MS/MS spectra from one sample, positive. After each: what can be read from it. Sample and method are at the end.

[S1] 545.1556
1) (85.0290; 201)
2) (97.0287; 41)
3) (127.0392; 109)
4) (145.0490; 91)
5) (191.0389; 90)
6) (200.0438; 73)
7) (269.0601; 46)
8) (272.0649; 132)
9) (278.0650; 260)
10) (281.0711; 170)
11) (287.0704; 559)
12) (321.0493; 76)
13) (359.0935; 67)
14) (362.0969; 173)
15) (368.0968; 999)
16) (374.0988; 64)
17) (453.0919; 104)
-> Low-mass fragments fit 127.0392 C6H7O3+, 85.0290 C4H5O2+. No formula scored well. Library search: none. Retention 112 s.

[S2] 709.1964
1) (87.0447; 42) C4H7O2+
2) (145.0078; 90)
3) (163.0181; 144)
4) (175.0189; 46)
5) (187.0182; 87)
6) (205.0287; 184)
7) (218.9185; 48)
8) (223.0411; 63)
9) (229.0287; 294)
10) (241.0282; 49)
11) (247.0390; 482)
12) (259.0402; 164)
13) (265.0504; 280) C16H9O4+
14) (277.0016; 51)
15) (277.0492; 137) C17H9O4+
16) (289.0507; 196)
17) (301.0488; 138)
18) (307.0595; 480) C18H11O5+
19) (325.0708; 444) C18H13O6+
20) (331.0622; 109)
21) (335.2966; 57)
22) (335.3296; 78)
23) (337.0683; 62)
24) (349.0717; 535) C20H13O6+
25) (365.1041; 65)
26) (367.0799; 999)
27) (385.0930; 132) C20H17O8+
-> Ion formula probably C32H37O18+. Estimated probability 0.83. Retention 111 s.

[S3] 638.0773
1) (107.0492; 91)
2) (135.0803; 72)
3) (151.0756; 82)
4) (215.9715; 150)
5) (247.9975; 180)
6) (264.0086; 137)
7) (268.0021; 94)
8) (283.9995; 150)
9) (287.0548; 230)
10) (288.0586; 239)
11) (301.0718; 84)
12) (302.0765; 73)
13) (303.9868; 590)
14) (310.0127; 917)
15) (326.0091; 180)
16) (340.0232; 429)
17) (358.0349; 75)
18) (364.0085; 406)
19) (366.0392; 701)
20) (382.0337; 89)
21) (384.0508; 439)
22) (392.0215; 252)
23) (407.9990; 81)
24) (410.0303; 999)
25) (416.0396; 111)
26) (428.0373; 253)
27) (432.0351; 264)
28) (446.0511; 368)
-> Low-mass fragments fit 135.0803 C9H11O+, 107.0492 C7H7O+. No formula scored well. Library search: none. Retention 116 s.

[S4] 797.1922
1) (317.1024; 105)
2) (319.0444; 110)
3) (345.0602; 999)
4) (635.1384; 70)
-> Ion formula probably C35H39O21+. What was isolated is the M+2 isotope of that ion. Estimated probability 0.54. Retention 276 s.

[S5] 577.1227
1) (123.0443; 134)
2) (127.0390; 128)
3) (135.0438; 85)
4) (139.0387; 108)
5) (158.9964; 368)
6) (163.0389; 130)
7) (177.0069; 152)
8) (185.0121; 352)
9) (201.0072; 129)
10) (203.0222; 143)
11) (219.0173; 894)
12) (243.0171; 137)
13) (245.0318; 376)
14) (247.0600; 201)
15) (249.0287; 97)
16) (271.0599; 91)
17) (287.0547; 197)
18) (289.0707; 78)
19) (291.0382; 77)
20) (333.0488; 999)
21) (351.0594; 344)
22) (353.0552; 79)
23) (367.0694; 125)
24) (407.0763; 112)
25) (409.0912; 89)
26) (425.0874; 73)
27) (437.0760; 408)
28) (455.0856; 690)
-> Low-mass fragments fit 127.0390 C6H7O3+, 123.0443 C7H7O2+. No formula scored well. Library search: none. Retention 231 s.

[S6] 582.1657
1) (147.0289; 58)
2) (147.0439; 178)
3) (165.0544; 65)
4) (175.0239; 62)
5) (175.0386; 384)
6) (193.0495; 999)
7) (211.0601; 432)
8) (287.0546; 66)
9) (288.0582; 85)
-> Formula candidates: C22H32NO17+ (100% of fragment height). Assuming C22H32NO17+: main product ions: 287.0546 C15H11O6+, 211.0601 C10H11O5+, 193.0495 C10H9O4+, 175.0386 C10H7O3+, 175.0239 C6H7O6+, 165.0544 C9H9O3+, 147.0439 C9H7O2+, 147.0289 C5H7O5+. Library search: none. Retention 116 s.

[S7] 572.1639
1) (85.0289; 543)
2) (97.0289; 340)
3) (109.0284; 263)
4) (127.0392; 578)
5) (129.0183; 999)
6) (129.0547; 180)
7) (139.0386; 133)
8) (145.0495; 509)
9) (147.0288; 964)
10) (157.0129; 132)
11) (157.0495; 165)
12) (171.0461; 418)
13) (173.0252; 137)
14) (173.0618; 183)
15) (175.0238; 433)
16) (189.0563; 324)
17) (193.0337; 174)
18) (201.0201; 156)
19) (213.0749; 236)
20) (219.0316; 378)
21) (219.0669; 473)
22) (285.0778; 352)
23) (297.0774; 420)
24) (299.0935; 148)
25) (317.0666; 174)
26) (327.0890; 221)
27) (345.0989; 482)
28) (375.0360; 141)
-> Low-mass fragments fit 129.0547 C6H9O3+, 127.0392 C6H7O3+, 109.0284 C6H5O2+, 97.0289 C5H5O2+, 85.0289 C4H5O2+. No formula scored well. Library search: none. Retention 137 s.

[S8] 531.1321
1) (108.0764; 34)
2) (203.0524; 120) C6H12NaO6+
3) (305.7477; 30)
4) (339.0751; 86)
5) (351.0686; 174) C14H16NaO9+
6) (369.0749; 60)
7) (531.1307; 999) precursor
-> Ion formula probably C20H28NaO15+. Estimated probability 0.84. Retention 141 s.

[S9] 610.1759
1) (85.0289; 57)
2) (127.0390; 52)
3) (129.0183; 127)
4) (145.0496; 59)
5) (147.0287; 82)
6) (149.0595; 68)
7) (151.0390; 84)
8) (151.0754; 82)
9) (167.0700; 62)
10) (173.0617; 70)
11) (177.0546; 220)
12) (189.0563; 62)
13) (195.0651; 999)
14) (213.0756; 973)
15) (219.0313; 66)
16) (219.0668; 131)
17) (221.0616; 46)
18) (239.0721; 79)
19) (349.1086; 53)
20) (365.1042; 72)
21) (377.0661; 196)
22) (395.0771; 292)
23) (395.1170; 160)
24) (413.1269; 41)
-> Low-mass fragments fit 145.0496 C6H9O4+, 127.0390 C6H7O3+, 85.0289 C4H5O2+. No formula scored well. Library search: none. Retention 137 s.

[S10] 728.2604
1) (57.0342; 59) C3H5O+
2) (61.0290; 67) C2H5O2+
3) (69.0343; 73) C4H5O+
4) (73.0290; 317) C3H5O2+
5) (85.0289; 581) C4H5O2+
6) (87.0447; 42) C4H7O2+
7) (91.0396; 42) C3H7O3+
8) (97.0287; 350) C5H5O2+
9) (115.0392; 391) C5H7O3+
10) (127.0391; 303) C6H7O3+
11) (133.0495; 979) C5H9O4+
12) (145.0494; 999) C6H9O4+
13) (163.0599; 431) C6H11O5+
14) (199.0584; 49)
15) (211.0600; 64) C10H11O5+
16) (218.0077; 49)
17) (223.0610; 54) C11H11O5+
18) (229.0706; 71) C10H13O6+
19) (241.0704; 156) C11H13O6+
20) (247.0809; 148) C10H15O7+
21) (259.0798; 230)
22) (265.0912; 170) C10H17O8+
23) (277.0909; 76)
24) (288.9141; 44)
25) (295.1026; 231) C11H19O9+
26) (325.1130; 102) C12H21O10+
27) (363.0791; 42)
28) (528.6460; 46)
-> Ion formula probably C29H46NO20+. Likely class: Organooxygen compounds. Estimated probability 0.83. Retention 231 s.

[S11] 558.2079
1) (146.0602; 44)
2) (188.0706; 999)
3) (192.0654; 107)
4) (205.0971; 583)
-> Formula candidates: C27H32N3O10+ (68% of fragment height). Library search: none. Retention 200 s.

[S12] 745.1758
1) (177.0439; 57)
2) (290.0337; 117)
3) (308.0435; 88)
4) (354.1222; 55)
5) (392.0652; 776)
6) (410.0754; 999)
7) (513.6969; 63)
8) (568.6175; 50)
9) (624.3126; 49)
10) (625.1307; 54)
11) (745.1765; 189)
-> Formula candidates: C30H37N2O18S+ (76% of fragment height). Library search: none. Retention 203 s.

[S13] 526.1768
1) (125.0236; 376) C6H5O3+
2) (149.0589; 43)
3) (177.0550; 175) C10H9O3+
4) (195.0652; 446) C10H11O4+
5) (213.0755; 159) C10H13O5+
6) (237.0748; 62)
7) (265.0708; 197) C13H13O6+
8) (283.0815; 168) C13H15O7+
9) (293.0655; 143)
10) (311.0760; 999)
11) (329.0876; 141) C14H17O9+
12) (335.2757; 74)
13) (335.3163; 50)
-> Likely formula C20H28O15 ([M+NH4]+, ion C20H32NO15+). Estimated probability 0.95. Retention 140 s.

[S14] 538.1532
1) (101.8796; 43)
2) (116.1397; 48)
3) (144.0719; 49)
4) (162.1179; 47)
5) (167.7907; 45)
6) (276.2468; 46)
7) (335.2871; 92)
8) (335.3257; 104)
9) (376.1001; 964) C16H19NNaO8+
10) (538.1526; 999) precursor
-> Ion formula probably C22H29NNaO13+. Another ion of the same compound would help confirm this. Estimated probability 0.62. Retention 176 s.

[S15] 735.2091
1) (185.0421; 212) C6H10NaO5+
2) (217.0465; 82) C10H10NaO4+
3) (313.0705; 820) C17H13O6+
4) (379.0994; 999) C16H20NaO9+
5) (445.1115; 102) C20H22NaO10+
-> Ion formula probably C32H40NaO18+. This scan alone may not settle the call. Estimated probability 0.74. Retention 236 s.

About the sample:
Sample origin: Vaccinium macrocarpon
Mass spectrometer: Orbitrap Fusion
Material: flower
Setting: botanical garden, adult live plants
Project: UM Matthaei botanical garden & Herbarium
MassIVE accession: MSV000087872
